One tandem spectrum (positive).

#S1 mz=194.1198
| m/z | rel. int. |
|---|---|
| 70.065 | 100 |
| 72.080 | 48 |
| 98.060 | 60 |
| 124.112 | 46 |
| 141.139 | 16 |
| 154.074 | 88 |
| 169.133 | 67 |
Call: Fragments with one fitting formula: 72.080 C4H10N+. Retention time: 75 s.

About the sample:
Sample origin: Burkholderia
MS platform: impact
Sample: strain: Burkholderia cenocepacia K56-2; time: 24 h; medium: LB; extract: ethyl acetate
Study: Burkholderia trimethoprim LB
MassIVE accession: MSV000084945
